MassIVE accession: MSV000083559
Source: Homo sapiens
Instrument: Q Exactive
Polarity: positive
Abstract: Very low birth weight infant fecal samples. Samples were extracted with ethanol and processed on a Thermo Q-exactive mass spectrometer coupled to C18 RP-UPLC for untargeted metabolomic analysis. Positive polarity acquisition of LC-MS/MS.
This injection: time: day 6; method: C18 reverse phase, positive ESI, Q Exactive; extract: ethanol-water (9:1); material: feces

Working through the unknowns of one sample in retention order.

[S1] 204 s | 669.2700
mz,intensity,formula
81.0700,44,C6H9+
93.0701,32,C7H9+
95.0493,67,C6H7O+
141.0701,33,C11H9+
143.0858,35,C11H11+
169.1014,100,C13H13+
227.1441,70,C16H19O+
549.2302,28,C26H38NaO11+ (C4H8O4 lost)
609.2518,34,C28H42NaO13+ (C2H4O2 lost)
669.2698,55,precursor
What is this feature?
C30H46NaO15+; most likely C30H46O15 as [M+Na]+. No structure assigned. Another ion of the same compound would help confirm this.

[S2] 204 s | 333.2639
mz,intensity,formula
57.0704,16,C4H9+
67.0547,18,C5H7+
81.0702,29,C6H9+
95.0857,28,C7H11+
109.1013,18,C8H13+
121.1013,11,C9H13+
149.0600,100,
150.0634,21,
279.1951,12,
279.2311,32,C18H31O2+ (3 H2O lost)
Annotation?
The ion is C18H37O5+. Likely class: Fatty Acyls.

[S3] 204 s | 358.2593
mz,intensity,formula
81.0702,35,C6H9+
93.0701,32,C7H9+
95.0857,42,C7H11+
97.0650,57,C6H9O+
105.0700,39,C8H9+
109.1013,33,C8H13+
201.1484,45,C11H21O3+ (C8H15NO2 lost)
209.1176,93,
277.2162,37,C18H29O2+ (CH7NO3 lost)
295.1909,100,C17H27O4+ (C2H9NO lost)
Annotation?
Ion formula probably C19H36NO5+.

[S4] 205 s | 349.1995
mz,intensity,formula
57.0704,10,C4H9+
81.0702,12,C6H9+
95.0857,13,C7H11+
109.1014,11,C8H13+
149.0600,82,C9H9O2+
150.0633,11,
165.0549,69,C9H9O3+ (C11H20O2 lost)
166.0583,9,
279.2316,22,
349.1994,100,precursor
Annotation?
Ion formula probably C20H29O5+. This scan alone may not settle the call.

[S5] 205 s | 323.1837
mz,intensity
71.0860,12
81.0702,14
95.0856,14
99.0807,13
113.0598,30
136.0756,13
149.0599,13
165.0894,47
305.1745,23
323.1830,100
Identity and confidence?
Precursor loses H2O to 305.1745. Low-mass fragments fit 99.0807 C6H11O+, 95.0856 C7H11+, 81.0702 C6H9+, 71.0860 C5H11+. Formula candidates: C16H28NaO5+ (score 0.15, explains 87%). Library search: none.

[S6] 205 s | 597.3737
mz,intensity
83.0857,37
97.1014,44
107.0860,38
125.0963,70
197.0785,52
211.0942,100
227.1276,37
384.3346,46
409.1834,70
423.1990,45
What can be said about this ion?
Low-mass fragments fit 107.0860 C8H11+, 97.1014 C7H13+, 83.0857 C6H11+. No formula scored well. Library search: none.

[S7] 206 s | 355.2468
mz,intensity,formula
81.0702,5,C6H9+
95.0857,7,C7H11+
99.0806,8,C6H11O+
107.0856,5,C8H11+
109.1014,5,C8H13+
127.0754,6,C7H11O2+
149.0600,14,C9H9O2+
155.1068,5,C9H15O2+
293.2111,5,C18H29O3+ (C2H6O2 lost)
355.2461,100,precursor
Which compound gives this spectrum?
Ion formula probably C20H35O5+. This scan alone may not settle the call.

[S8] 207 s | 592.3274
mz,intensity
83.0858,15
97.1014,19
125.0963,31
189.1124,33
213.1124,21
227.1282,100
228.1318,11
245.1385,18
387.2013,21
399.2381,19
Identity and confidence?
Low-mass fragments fit 97.1014 C7H13+, 83.0858 C6H11+. No formula scored well. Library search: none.

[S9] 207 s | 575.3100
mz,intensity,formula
59.0497,62,C3H7O+
83.0858,44,C6H11+
95.0858,31,C7H11+
97.1013,38,C7H13+
107.0858,38,C8H11+
109.1013,30,C8H13+
125.0963,86,C8H13O+
189.1125,50,C9H17O4+
213.1124,58,C11H17O4+
227.1282,100,C12H19O4+
Which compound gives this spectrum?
Ion formula probably C28H47O12+.

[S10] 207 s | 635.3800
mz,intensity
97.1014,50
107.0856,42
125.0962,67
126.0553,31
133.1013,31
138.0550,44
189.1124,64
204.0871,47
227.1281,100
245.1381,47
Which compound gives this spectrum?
Low-mass fragments fit 133.1013 C10H13+, 126.0553 C6H8NO2+, 107.0856 C8H11+, 97.1014 C7H13+. No formula scored well. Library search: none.

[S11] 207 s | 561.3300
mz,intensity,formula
55.0548,33,C4H7+
59.0497,34,C3H7O+
83.0858,70,C6H11+
97.1014,69,C7H13+
111.0806,40,C7H11O+
125.0963,100,C8H13O+
175.0970,42,C8H15O4+
189.1124,75,C9H17O4+
213.1124,38,C11H17O4+
227.1282,79,C12H19O4+
What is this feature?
Ion formula probably C28H49O11+.

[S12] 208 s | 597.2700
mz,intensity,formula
69.0703,61,C5H9+
81.0702,100,C6H9+
95.0856,91,C7H11+
99.0443,65,C5H7O2+
107.0856,92,C8H11+
109.0651,63,C7H9O+
109.1012,62,C8H13+
125.0965,90,C8H13O+
126.0220,60,
149.0963,60,C10H13O+
Best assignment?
Ion formula probably C34H37N4O6+. The call may need more than this one scan.

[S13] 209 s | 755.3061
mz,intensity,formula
79.0545,38,C6H7+
91.0546,52,C7H7+
93.0700,54,C7H9+
95.0493,73,C6H7O+
117.0701,39,C9H9+
129.0699,38,C10H9+
131.0855,37,C10H11+
167.0857,39,C13H11+
195.1168,75,C15H15+
253.1587,100,C18H21O+
Annotation?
Ion formula probably C34H52NaO17+. Another ion of the same compound would help confirm this.

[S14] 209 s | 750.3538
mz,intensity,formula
91.0544,28,C7H7+
93.0700,20,C7H9+
95.0493,100,C6H7O+
131.0857,21,C10H11+
167.0858,20,C13H11+
169.1014,23,C13H13+
195.1170,55,C15H15+
211.1484,30,C16H19+
253.1589,86,C18H21O+
313.1795,58,C20H25O3+
Best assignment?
C34H56NO17+; most likely C34H52O17 as [M+NH4]+. No structure assigned.

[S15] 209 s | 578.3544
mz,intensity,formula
59.0497,40,C3H7O+
83.0858,59,C6H11+
97.1013,60,C7H13+
125.0963,95,C8H13O+
175.0968,45,C8H15O4+
189.1124,81,C9H17O4+
213.1125,53,C11H17O4+
227.1281,100,C12H19O4+
245.1384,46,C12H21O5+
373.2225,53,C19H33O7+
Identity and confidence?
Ion formula probably C28H52NO11+.

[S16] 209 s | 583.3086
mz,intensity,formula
83.0857,12,C6H11+
97.1011,15,C7H13+
107.0858,13,C8H11+
123.0416,21,C5H8NaO2+
125.0961,25,C8H13O+
183.0999,11,C8H16NaO3+
211.0942,22,C9H16NaO4+
227.1282,14,C12H19O4+
395.2044,23,C19H32NaO7+ (C9H16O4 lost)
583.3078,100,precursor
Best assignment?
Ion formula probably C28H48NaO11+.

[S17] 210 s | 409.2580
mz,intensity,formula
69.0703,14,C5H9+
83.0858,8,C6H11+
89.0599,22,
97.1013,10,C7H13+
109.1013,6,C8H13+
111.1170,10,C8H15+
133.0862,11,
195.1229,19,C8H19O5+
375.3110,13,
409.2573,100,precursor
Which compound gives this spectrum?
Ion formula probably C21H38NaO6+. Another ion of the same compound would help confirm this.

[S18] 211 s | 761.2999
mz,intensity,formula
69.0703,8,C5H9+
83.0857,7,C6H11+
89.0599,32,C4H9O2+
133.0861,17,C6H13O3+
241.1338,41,C15H17N2O+
299.1387,100,C17H19N2O3+
300.1417,18,
457.1611,7,C23H25N2O8+
475.1713,77,C23H27N2O9+
476.1751,15,
Identity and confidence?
Ion formula probably C39H45N4O12+. This scan alone may not settle the call.
Ranked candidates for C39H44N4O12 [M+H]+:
Bilirubin glucuronide, C=CC1=C(C)C(=Cc2[nH]c(Cc3[nH]c(C=C4NC(=O)C(C)=C4C=C)c(C)c3CCC(=O)O)c(CCC(=O)OC3OC(C(=O)O)C(O)C(O)C3O)c2C)NC1=O (0.16)
mono(glucosyluronic acid)bilirubin, C=CC1=C(C)C(=Cc2[nH]c(Cc3[nH]c(C=C4NC(=O)C(C)=C4C=C)c(C)c3CCC(=O)OC3OC(C(=O)O)C(O)C(O)C3O)c(CCC(=O)O)c2C)NC1=O (0.13)
C=CC1=C(C)C(=Cc2[nH]c(Cc3[nH]c(C=C4NC(=O)C(C)=C4C=C)c(C)c3CCC(=O)O)c(CCC(=O)OC3C(O)OC(C(=O)O)C(O)C3O)c2C)NC1=O (0.04)
something else (0.67)

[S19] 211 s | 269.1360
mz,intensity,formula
57.0704,26,C4H9+
81.0701,7,C6H9+ (C6H13NaO5 lost)
95.0857,6,C7H11+ (C5H11NaO5 lost)
107.0856,8,C8H11+ (C4H11NaO5 lost)
109.1013,9,C8H13+ (C4H9NaO5 lost)
121.1013,7,C9H13+ (C3H9NaO5 lost)
127.1118,19,C8H15O+ (C4H7NaO4 lost)
233.1903,10,
251.2008,14,
269.1358,100,precursor
Annotation?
Ion formula probably C12H22NaO5+.

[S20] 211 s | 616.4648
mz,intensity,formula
57.0341,8,C3H5O+
59.0497,100,C3H7O+
60.0531,3,
99.0806,3,
115.0756,4,
117.0911,40,C6H13O2+
123.0804,2,
175.1332,14,C9H19O3+
233.1752,5,C12H25O4+
447.3470,2,
Which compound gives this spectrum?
Likely PPG (10), CC(O)COC(C)COC(C)COC(C)COC(C)COC(C)COC(C)COC(C)COC(C)COC(C)CO (C30H62O11, [M+NH4]+). Likely class: Organooxygen compounds.
Ranked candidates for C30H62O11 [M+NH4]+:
PPG (10), CC(O)COC(C)COC(C)COC(C)COC(C)COC(C)COC(C)COC(C)COC(C)COC(C)CO (0.81)
CC(O)COC(C)COC(C)COC(C)COC(C)COCC(C)OCC(C)OCC(C)OCC(C)OCC(C)O (0.06)
something else (0.13)

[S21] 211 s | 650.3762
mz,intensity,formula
97.1014,34,C7H13+
107.0858,18,C8H11+
109.1012,20,C8H13+
125.0964,58,C8H13O+
189.1124,44,C9H17O4+
227.1281,100,C12H19O4+
228.1302,18,
415.2322,17,C21H35O8+
427.2345,21,C22H35O8+
445.2446,20,C22H37O9+
Best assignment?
Ion formula probably C31H56NO13+.

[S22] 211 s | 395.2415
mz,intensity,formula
93.0702,9,C7H9+
95.0856,9,C7H11+
99.0443,11,C5H7O2+
107.0857,9,C8H11+
109.1014,8,C8H13+
113.0599,9,C6H9O2+
125.0963,22,C8H13O+
127.1120,12,C8H15O+
211.1692,19,C13H23O2+ (C7H13NaO4 lost)
395.2413,100,precursor
Annotation?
Ion formula probably C20H36NaO6+. Another ion of the same compound would help confirm this.

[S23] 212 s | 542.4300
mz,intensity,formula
69.0703,34,C5H9+
83.0857,24,C6H11+
89.0599,100,C4H9O2+
97.1014,24,C7H13+
109.1013,17,C8H13+
111.1170,23,C8H15+
125.0964,16,C8H13O+
133.0861,64,C6H13O3+
177.1123,17,C8H17O4+
327.2009,18,C14H31O8+
Identity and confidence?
C27H60NO9+; most likely C27H56O9 as [M+NH4]+. No structure assigned. Likely class: Organooxygen compounds.
Ranked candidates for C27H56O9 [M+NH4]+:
CCCCCCCCCCCC(O)COCCOCCOCCOCCOCCOCCOCCO (in silico) (0.09)
CCCCCCCCCCCCOCOCCOCCOCCOCCOCCOCCOCCO (0.05)
something else (0.86)

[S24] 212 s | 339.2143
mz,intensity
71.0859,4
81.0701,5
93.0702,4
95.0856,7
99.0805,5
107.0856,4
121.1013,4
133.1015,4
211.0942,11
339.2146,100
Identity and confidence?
Low-mass fragments fit 133.1015 C10H13+, 121.1013 C9H13+, 107.0856 C8H11+, 95.0856 C7H11+, 93.0702 C7H9+, 81.0701 C6H9+, 71.0859 C5H11+. Formula candidates: C17H32NaO5+ (score 0.11, explains 96%). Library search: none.

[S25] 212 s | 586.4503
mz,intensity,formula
69.0703,33,C5H9+
83.0858,24,C6H11+
89.0599,100,C4H9O2+
95.0857,18,C7H11+
97.1013,24,C7H13+
109.1013,16,C8H13+
111.1170,20,C8H15+
125.0962,18,C8H13O+
133.0860,67,C6H13O3+
177.1124,24,C8H17O4+
Best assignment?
[M+NH4]+ of C29H60O10; a weak lead is CCCCCCCCCCCOCCOCCOCCOCCOCCOCCOCCOCCOCCO or something close to it.
Ranked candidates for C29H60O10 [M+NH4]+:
CCCCCCCCCCCC(O)COCCOCCOCCOCCOCCOCCOCCOCCO (in silico) (0.11)
CCCCCCCCCCCOCCOCCOCCOCCOCCOCCOCCOCCOCCO (0.05)
something else (0.84)

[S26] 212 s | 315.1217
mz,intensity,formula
60.0449,3,
69.0703,2,
81.0701,4,
95.0856,5,C7H11+
105.0336,16,C7H5O+ benzoyl
109.1013,3,
149.0600,100,C9H9O2+ (C9H10O3 lost)
150.0633,11,
279.1957,2,
279.2319,2,
Annotation?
Likely Diethylene glycol dibenzoate, O=C(OCCOCCOC(=O)c1ccccc1)c1ccccc1 (C18H18O5, [M+H]+).
Ranked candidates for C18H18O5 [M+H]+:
Diethylene glycol dibenzoate, O=C(OCCOCCOC(=O)c1ccccc1)c1ccccc1 (0.81)
something else (0.19)

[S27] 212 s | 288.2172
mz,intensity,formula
55.0548,54,C4H7+
57.0704,85,C4H9+
69.0703,100,C5H9+
81.0702,75,C6H9+
83.0857,85,C6H11+
95.0857,82,C7H11+ (C8H19NO4 lost)
97.1013,63,C7H13+ (C8H17NO4 lost)
109.1015,59,C8H13+ (C7H17NO4 lost)
141.0914,53,C8H13O2+ (C7H17NO2 lost)
159.0290,51,
Which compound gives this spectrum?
C15H30NO4+; most likely C15H26O4 as [M+NH4]+. No structure assigned.

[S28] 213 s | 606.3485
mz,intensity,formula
83.0857,28,C6H11+
97.1013,30,C7H13+
125.0962,49,C8H13O+
175.0967,19,C8H15O4+
189.1123,42,C9H17O4+
213.1124,47,C11H17O4+
227.1281,100,C12H19O4+
383.2068,31,C20H31O7+
401.2173,41,C20H33O8+
415.2329,20,C21H35O8+ (C8H17NO4 lost)
Best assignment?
Ion formula probably C29H52NO12+.

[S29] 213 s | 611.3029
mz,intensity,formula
83.0859,18,C6H11+
97.1013,19,C7H13+
125.0963,29,C8H13O+
197.0784,24,C8H14NaO4+
211.0944,53,C9H16NaO4+
213.1124,15,C11H17O4+
227.1281,25,C12H19O4+
423.1983,37,C20H32NaO8+ (C9H16O4 lost)
437.2150,18,C21H34NaO8+ (C8H14O4 lost)
611.3029,100,precursor
What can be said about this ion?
Ion formula probably C29H48NaO12+.

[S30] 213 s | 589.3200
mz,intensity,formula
83.0857,32,C6H11+
97.1013,43,C7H13+
125.0962,63,C8H13O+
175.0968,20,C8H15O4+
189.1123,55,C9H17O4+
213.1124,38,C11H17O4+
227.1281,100,C12H19O4+
245.1382,21,C12H21O5+
383.2066,24,C20H31O7+
401.2172,31,C20H33O8+ (C9H16O4 lost)
Best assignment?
Ion formula probably C29H49O12+.

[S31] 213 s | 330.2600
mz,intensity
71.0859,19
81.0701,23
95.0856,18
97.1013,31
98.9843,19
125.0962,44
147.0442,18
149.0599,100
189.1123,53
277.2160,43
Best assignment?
Low-mass fragments fit 97.1013 C7H13+, 95.0856 C7H11+, 81.0701 C6H9+, 71.0859 C5H11+. No formula scored well. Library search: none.

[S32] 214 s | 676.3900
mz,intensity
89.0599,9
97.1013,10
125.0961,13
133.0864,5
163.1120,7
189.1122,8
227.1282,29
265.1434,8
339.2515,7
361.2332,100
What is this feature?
Low-mass fragments fit 133.0864 C6H13O3+, 97.1013 C7H13+, 89.0599 C4H9O2+. No formula scored well. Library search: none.

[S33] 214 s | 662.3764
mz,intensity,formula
59.0497,21,C3H7O+
83.0858,23,C6H11+
97.1013,23,C7H13+
125.0962,37,C8H13O+
189.1124,28,C9H17O4+
213.1125,49,C11H17O4+
227.1281,100,C12H19O4+
339.2517,21,C20H35O4+
347.1843,25,C20H27O5+
401.2179,23,C20H33O8+
What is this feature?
Ion formula probably C32H56NO13+.

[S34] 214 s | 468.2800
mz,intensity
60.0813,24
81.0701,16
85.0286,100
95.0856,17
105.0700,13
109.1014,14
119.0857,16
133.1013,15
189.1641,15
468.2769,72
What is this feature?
Formula candidates: C21H42NO10+ (score 0.74, explains 100%). If C21H42NO10+: fragment formulas: 189.1641 C14H21+, 133.1013 C10H13+, 119.0857 C9H11+, 109.1014 C8H13+, 105.0700 C8H9+, 95.0856 C7H11+, 85.0286 C4H5O2+, 81.0701 C6H9+. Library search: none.
